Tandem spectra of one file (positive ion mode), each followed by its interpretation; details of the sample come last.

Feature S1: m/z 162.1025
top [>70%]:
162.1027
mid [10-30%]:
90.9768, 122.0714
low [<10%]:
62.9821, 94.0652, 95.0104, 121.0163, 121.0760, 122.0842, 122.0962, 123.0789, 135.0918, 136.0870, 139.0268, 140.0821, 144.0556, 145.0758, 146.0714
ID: Likely formula C9H11N3 ([M+H]+, ion C9H12N3+). Eluted at 7.2 min.
Peaks:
  162.1027 = C9H12N3+ precursor
  146.0714 = C8H8N3+
  145.0758 = C9H9N2+
  136.0870 = C7H10N3+
  135.0918 = C8H11N2+
  123.0789 = C6H9N3+•
  122.0962 = C8H12N+
  122.0842 = C7H10N2+•
  122.0714 = C6H8N3+
  121.0760 = C7H9N2+
  94.0652 = C6H8N+

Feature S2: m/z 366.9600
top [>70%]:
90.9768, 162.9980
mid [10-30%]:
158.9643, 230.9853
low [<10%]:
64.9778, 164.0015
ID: Likely inorganic or metal-containing ion. Eluted at 7.2 min.

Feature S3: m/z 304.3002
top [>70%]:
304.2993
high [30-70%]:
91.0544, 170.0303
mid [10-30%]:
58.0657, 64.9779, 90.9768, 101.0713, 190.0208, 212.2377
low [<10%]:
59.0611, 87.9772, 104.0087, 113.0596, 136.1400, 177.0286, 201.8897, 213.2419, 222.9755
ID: Benzododecinium, CCCCCCCCCCCC[N+](C)(C)Cc1ccccc1 or a close isomer (C21H38N, [M]+). Eluted at 7.2 min.

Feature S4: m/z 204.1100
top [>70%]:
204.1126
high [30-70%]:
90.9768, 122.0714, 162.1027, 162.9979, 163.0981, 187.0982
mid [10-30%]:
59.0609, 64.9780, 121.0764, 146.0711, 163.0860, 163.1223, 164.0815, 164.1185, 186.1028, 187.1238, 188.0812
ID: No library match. No formula scored well. Small ions: 59.0609 C2H7N2+. Eluted at 7.2 min.

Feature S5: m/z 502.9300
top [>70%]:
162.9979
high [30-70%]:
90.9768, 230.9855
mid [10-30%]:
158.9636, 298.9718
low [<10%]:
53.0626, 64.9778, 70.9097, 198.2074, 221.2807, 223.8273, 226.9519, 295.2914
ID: Likely inorganic or metal-containing ion. Eluted at 7.2 min.

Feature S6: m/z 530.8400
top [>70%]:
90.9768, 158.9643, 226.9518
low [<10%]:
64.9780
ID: Probably not a sample metabolite as such: salt cluster ion, C5H9O12Cl2Na7K+. Eluted at 7.3 min.

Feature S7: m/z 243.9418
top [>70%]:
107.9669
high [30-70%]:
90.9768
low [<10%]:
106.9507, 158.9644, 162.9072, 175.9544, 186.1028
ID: Likely inorganic or metal-containing ion. Eluted at 7.3 min.

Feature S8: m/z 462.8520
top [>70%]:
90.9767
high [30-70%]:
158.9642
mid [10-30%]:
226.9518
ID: Probably not a sample metabolite as such: salt cluster ion, C4H8O10Cl2Na6K+. Eluted at 7.3 min.

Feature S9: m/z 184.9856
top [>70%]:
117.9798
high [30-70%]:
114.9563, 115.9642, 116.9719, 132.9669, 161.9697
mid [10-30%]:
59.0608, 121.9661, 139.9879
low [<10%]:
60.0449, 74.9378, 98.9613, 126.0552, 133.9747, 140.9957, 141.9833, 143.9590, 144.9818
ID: Likely inorganic or metal-containing ion. Eluted at 7.3 min.

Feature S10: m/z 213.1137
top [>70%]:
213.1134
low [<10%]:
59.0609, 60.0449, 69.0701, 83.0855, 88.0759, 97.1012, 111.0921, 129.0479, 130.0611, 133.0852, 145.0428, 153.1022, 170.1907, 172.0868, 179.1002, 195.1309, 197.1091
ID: Tentative composition C12H13N4+. Another ion of the same compound would help confirm this. Eluted at 7.4 min.

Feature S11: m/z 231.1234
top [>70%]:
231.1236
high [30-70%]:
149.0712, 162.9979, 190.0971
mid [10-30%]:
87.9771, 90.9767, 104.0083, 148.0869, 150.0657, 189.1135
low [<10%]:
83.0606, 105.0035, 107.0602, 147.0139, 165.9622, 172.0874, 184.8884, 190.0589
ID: Tentative composition C12H15N4O+. This spectrum alone may not be enough to confirm it. Eluted at 7.4 min.

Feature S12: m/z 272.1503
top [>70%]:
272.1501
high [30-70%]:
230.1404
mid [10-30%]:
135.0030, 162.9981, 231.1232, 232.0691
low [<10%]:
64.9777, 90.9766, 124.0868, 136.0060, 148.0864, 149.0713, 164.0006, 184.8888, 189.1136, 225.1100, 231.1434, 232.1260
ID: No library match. Candidate ion formulas, none certain: C13H22NO5+, score 0.15. Losses from the precursor: C2H2O to 230.1404. Eluted at 7.4 min.

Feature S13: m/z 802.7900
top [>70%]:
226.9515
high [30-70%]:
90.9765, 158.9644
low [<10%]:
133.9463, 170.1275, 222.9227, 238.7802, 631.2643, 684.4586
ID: Probably not a sample metabolite as such: salt cluster ion, C9H13O20Cl2Na11K+. Eluted at 7.4 min.

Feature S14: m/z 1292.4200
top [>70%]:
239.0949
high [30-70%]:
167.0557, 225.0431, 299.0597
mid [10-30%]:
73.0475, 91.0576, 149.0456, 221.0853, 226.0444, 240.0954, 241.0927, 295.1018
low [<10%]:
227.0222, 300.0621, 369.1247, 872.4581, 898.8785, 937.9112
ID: Likely siloxane background ion. Eluted at 7.4 min.

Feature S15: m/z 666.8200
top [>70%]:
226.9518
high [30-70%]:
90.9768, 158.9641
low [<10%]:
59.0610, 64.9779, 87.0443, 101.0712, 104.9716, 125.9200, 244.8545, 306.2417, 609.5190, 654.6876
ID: Likely inorganic or metal-containing ion. Eluted at 7.4 min.

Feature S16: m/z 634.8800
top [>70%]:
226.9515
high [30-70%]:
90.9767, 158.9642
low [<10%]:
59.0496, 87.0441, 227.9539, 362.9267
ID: Likely inorganic or metal-containing ion. Eluted at 7.4 min.

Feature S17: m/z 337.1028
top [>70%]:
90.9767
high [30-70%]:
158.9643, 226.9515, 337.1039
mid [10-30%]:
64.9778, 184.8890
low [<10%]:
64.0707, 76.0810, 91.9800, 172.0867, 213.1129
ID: Tentative composition C18H18NaO5+. Another ion of the same compound would help confirm this. Much of the strong signal is not assigned to this ion. Eluted at 7.4 min.

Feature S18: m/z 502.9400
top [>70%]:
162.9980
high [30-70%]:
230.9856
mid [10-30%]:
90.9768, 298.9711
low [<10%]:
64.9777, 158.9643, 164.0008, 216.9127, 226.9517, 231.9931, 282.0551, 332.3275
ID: Likely inorganic or metal-containing ion. Eluted at 7.4 min.

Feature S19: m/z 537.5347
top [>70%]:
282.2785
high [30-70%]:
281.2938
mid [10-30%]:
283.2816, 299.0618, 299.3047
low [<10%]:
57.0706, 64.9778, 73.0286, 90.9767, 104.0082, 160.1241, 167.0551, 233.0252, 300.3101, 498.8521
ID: [M+H]+ of C34H68N2O2; probably N-[2-(hexadecanoylamino)ethyl]hexadecanamide, CCCCCCCCCCCCCCCC(=O)NCCNC(=O)CCCCCCCCCCCCCCC or a near isomer. Likely class: Fatty Acyls. Eluted at 7.4 min.
Structure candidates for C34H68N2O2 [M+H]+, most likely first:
  N-[2-(hexadecanoylamino)ethyl]hexadecanamide, CCCCCCCCCCCCCCCC(=O)NCCNC(=O)CCCCCCCCCCCCCCC, p=70%
  2-hexyl-N-[2-(2-hexyldecanoylamino)ethyl]decanamide, CCCCCCCCC(CCCCCC)C(=O)NCCNC(=O)C(CCCCCC)CCCCCCCC, p=4%
  none of these, p=26%
Peaks:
  299.3047 = C18H39N2O+
  282.2785 = C18H36NO+
  281.2938 = C18H37N2+

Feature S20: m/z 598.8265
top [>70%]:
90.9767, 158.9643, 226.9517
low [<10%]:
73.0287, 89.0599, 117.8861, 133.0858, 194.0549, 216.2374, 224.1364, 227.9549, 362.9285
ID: Likely inorganic or metal-containing ion. Eluted at 7.5 min.

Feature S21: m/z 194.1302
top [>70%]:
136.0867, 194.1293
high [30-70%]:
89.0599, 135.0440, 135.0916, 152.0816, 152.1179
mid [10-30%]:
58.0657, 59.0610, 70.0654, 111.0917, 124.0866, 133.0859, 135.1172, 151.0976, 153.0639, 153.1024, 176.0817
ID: Tentative composition C10H16N3O+. This spectrum alone may not be enough to confirm it. Eluted at 7.5 min.
Peaks:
  194.1293 = C10H16N3O+ precursor
  153.1024 = C8H13N2O+
  152.1179 = C8H14N3+
  152.0816 = C7H10N3O+
  136.0867 = C7H10N3+
  135.0916 = C8H11N2+
  124.0866 = C6H10N3+
  111.0917 = C6H11N2+
  70.0654 = C4H8N+
  59.0610 = C2H7N2+
  58.0657 = C3H8N+

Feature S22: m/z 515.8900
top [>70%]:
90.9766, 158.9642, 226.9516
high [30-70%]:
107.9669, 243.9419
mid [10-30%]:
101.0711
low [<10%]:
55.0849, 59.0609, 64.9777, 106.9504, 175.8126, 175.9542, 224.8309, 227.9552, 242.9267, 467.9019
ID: Likely inorganic or metal-containing ion. Eluted at 7.5 min.

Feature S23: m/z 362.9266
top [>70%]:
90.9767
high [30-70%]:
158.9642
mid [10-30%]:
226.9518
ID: Probably not a sample metabolite as such: salt cluster ion, C5H5O10Na6+. Eluted at 7.5 min.

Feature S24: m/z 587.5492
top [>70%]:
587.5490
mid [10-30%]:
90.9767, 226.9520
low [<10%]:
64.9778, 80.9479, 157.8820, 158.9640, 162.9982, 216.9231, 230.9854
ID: Likely inorganic or metal-containing ion. Eluted at 7.5 min.

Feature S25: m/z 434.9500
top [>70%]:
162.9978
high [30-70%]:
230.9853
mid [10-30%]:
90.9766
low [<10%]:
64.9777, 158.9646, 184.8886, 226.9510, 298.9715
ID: Likely inorganic or metal-containing ion. Eluted at 7.6 min.

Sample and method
MS platform: Q Exactive
Sample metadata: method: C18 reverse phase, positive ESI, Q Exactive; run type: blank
